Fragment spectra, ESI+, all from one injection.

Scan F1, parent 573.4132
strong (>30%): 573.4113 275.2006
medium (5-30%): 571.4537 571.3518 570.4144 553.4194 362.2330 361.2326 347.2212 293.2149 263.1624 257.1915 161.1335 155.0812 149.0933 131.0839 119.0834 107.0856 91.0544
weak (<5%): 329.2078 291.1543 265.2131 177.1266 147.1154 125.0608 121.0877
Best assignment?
Small ions: 161.1335 C12H17+, 107.0856 C8H11+, 91.0544 C7H7+. Often a marker: 91.0544 (benzyl or tropylium); isomers are possible. Formula: undetermined. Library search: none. tR 10.5 min.

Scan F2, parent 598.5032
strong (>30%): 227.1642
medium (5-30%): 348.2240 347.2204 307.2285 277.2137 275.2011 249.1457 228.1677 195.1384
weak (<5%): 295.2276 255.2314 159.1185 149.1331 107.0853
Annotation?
C35H68NO6+; most likely C35H64O6 as [M+NH4]+. No structure assigned. This ion alone may not settle the call. Estimated probability 0.90. tR 10.6 min.
Assigned peaks: 107.0853 C8H11+; 149.1331 C11H17+; 195.1384 C12H19O2+; 227.1642 C13H23O3+; 255.2314 C16H31O2+; 275.2011 C18H27O2+; 295.2276 C18H31O3+; 307.2285 C19H31O3+

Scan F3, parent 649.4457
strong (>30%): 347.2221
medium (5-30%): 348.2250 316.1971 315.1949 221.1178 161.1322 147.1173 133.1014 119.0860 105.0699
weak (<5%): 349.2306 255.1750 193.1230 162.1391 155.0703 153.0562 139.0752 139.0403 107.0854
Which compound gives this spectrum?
Small ions: 161.1322 C12H17+, 147.1173 C11H15+, 133.1014 C10H13+, 119.0860 C9H11+, 105.0699 C8H9+. Formula: undetermined. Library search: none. tR 10.5 min.

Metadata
Organism: Cyanobacteria
Mass spectrometer: maXis
Study design: A library of fractions from cyanobacterial collections was profiled by LC-MS/MS for natural product discovery on plates 32, 33 and 34. Runs are fractions of different collections plus solvent blanks; no experimental groups are compared.
Dataset: Cyanobacteria Plate 32 33 34
Repository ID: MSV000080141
